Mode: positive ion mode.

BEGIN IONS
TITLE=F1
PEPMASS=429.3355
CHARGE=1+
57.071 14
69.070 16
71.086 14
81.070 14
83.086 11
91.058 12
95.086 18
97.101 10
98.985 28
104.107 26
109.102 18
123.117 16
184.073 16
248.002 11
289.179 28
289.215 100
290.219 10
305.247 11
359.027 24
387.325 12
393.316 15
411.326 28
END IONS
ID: Neutral losses: H2O to 411.326, 2 H2O to 393.316. Ion formula C28H45O3+; adduct and structure open. Elutes at 22.5 min.

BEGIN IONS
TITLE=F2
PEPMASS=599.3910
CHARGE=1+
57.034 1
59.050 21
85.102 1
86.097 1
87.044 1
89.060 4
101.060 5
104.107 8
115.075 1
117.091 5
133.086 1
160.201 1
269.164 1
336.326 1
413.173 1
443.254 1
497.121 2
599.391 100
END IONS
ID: Small ions: 104.107 C5H14NO+, 101.060 C5H9O2+, 59.050 C3H7O+. Ranked ion formulas (unconfirmed): C31H55N2O9+ 0.15. Elutes at 22.4 min.

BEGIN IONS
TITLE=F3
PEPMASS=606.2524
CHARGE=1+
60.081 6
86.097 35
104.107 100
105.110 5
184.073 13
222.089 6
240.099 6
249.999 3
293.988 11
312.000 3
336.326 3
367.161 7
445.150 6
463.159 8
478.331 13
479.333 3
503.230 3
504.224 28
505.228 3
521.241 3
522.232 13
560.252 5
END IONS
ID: Small ions: 104.107 C5H14NO+, 86.097 C5H12N+, 60.081 C3H10N+. Ranked ion formulas (unconfirmed): C28H41NNaO12+ 0.17. Elutes at 22.3 min.

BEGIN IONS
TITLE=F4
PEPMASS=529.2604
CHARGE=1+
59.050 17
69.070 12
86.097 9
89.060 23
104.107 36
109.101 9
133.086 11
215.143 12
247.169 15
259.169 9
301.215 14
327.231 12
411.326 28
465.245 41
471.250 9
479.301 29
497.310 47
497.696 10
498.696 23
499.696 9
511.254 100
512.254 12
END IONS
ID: Neutral losses: CH2O2 + H2O to 465.245. Small ions: 104.107 C5H14NO+, 89.060 C4H9O2+, 59.050 C3H7O+. Elutes at 22.5 min.

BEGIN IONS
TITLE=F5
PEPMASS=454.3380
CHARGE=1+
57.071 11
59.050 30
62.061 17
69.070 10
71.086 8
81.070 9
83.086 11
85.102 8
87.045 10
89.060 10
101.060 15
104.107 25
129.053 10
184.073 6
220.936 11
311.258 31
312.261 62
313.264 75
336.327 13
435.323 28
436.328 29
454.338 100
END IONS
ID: Neutral losses: H2O to 436.328. Small ions: 104.107 C5H14NO+, 62.061 C2H8NO+, 59.050 C3H7O+. Elutes at 22.2 min.

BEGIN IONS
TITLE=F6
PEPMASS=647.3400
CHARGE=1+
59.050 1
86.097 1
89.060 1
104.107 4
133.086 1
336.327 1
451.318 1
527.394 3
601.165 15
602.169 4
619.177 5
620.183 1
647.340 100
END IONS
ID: Small ions: 104.107 C5H14NO+, 89.060 C4H9O2+, 86.097 C5H12N+. Elutes at 22.4 min.

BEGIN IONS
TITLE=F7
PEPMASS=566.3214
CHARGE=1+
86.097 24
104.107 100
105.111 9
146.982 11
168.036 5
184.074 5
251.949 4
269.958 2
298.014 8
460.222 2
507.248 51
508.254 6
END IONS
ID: Neutral losses: C3H9N to 507.248. Probably LPC 20:4, C28H50NO7P, as [M+Na]+. Elutes at 22.3 min.

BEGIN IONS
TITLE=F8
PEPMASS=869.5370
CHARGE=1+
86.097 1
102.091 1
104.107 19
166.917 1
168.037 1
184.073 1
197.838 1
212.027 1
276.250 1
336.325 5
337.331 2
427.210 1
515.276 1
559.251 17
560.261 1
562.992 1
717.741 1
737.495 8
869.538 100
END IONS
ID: Neutral losses: C5H8O4 to 737.495. Small ions: 104.107 C5H14NO+, 86.097 C5H12N+. Elutes at 22.2 min.

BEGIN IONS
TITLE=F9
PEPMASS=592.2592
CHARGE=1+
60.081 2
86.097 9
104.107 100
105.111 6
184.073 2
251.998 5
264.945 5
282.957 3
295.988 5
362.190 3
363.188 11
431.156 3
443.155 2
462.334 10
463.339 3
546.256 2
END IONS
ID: Small ions: 104.107 C5H14NO+, 86.097 C5H12N+. Elutes at 22.4 min.

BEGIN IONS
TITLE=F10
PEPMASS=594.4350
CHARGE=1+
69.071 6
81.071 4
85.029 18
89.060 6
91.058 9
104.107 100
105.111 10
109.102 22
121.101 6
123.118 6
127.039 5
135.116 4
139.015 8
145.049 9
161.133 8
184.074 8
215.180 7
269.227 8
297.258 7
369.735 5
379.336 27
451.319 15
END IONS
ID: Tentative composition C34H60NO7+. Elutes at 22.5 min.

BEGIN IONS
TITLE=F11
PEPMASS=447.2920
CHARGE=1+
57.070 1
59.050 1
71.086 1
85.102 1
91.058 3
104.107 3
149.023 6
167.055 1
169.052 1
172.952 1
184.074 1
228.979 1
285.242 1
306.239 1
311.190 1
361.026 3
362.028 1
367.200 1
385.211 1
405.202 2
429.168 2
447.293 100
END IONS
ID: Ion formula C21H44NaO8+; adduct and structure open. This ion alone may not settle the call. Elutes at 22.3 min.

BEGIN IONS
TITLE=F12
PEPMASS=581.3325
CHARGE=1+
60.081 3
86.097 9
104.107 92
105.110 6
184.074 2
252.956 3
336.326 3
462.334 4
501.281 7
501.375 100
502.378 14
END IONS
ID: Small ions: 104.107 C5H14NO+, 86.097 C5H12N+. Elutes at 22.3 min.

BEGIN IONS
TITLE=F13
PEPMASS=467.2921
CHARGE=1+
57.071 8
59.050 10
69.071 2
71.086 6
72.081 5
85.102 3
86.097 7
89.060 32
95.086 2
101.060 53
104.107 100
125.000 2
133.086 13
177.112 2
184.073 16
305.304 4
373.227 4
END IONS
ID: Tentative composition C28H44KO3+. This ion alone may not settle the call. Elutes at 22.5 min.

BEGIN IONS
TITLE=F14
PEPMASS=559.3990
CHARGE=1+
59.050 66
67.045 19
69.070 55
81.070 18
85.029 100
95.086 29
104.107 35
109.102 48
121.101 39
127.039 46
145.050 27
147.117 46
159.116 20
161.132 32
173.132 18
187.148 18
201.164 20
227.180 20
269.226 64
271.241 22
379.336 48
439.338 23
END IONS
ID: Neutral losses: C6H12O6 to 379.336. Small ions: 85.029 C4H5O2+, 69.070 C5H9+, 59.050 C3H7O+. Elutes at 22.4 min.

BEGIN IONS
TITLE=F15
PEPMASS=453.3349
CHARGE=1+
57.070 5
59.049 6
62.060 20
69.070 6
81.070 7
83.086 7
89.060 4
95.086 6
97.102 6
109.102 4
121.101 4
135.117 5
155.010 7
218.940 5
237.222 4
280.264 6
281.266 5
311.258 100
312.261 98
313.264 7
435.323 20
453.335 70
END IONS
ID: Small ions: 83.086 C6H11+, 81.070 C6H9+, 62.060 C2H8NO+. Elutes at 22.2 min.

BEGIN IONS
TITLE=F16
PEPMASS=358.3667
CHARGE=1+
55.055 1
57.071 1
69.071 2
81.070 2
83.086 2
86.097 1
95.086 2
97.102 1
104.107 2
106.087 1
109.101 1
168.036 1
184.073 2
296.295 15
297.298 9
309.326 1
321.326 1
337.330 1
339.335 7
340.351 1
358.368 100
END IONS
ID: Tentative composition C22H48NO2+. A better scan would help confirm this. Elutes at 22.2 min.

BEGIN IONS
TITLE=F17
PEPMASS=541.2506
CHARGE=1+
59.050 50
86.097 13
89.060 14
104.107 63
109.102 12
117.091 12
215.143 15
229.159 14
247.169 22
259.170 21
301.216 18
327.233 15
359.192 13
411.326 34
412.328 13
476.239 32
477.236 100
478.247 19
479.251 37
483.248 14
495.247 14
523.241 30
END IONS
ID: Neutral losses: H2O to 523.241, CH2O2 to 495.247, CH2O2 + H2O to 477.236. Small ions: 104.107 C5H14NO+, 89.060 C4H9O2+, 59.050 C3H7O+. Ranked ion formulas (unconfirmed): C24H37N4O10+ 0.68; C27H38N2NaO8+ 0.26. The first would be C24H36N4O10 as [M+H]+. Elutes at 22.4 min.

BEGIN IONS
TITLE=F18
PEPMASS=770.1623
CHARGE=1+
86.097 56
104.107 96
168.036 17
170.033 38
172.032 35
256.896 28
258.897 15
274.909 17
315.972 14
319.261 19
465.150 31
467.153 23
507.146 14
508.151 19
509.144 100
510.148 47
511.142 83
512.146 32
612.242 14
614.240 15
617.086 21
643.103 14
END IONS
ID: Small ions: 104.107 C5H14NO+, 86.097 C5H12N+. Elutes at 22.2 min.

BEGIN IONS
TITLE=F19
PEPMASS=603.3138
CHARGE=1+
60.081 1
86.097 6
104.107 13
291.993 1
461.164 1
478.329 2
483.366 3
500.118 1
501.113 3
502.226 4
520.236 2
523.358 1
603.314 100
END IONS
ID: Small ions: 104.107 C5H14NO+, 86.097 C5H12N+, 60.081 C3H10N+. Elutes at 22.2 min.

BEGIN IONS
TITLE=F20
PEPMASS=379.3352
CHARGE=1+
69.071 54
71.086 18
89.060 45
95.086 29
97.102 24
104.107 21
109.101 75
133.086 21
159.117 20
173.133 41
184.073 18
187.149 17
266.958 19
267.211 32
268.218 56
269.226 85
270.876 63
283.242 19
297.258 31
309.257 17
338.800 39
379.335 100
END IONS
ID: Small ions: 109.101 C8H13+, 89.060 C4H9O2+, 69.071 C5H9+. Elutes at 22.4 min.

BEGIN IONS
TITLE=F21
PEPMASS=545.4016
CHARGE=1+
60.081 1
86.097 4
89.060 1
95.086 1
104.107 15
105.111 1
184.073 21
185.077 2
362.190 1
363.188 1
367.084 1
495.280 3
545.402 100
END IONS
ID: Small ions: 104.107 C5H14NO+, 86.097 C5H12N+. Elutes at 22.5 min.

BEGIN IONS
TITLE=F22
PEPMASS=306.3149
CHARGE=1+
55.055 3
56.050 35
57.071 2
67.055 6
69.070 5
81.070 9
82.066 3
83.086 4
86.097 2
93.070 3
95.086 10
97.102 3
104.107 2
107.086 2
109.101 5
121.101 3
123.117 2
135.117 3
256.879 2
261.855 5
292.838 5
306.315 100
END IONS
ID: Small ions: 95.086 C7H11+, 81.070 C6H9+, 56.050 C3H6N+. Ranked ion formulas (unconfirmed): C21H40N+ 0.79. Elutes at 22.4 min.

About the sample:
Organism: Bathymodiolus azoricus
Acquired on: Q Exactive
Preparation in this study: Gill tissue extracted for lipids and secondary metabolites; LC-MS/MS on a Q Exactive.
Material: gill tissue
Dataset: Bathymodiolus comp
Tags: metabolomics
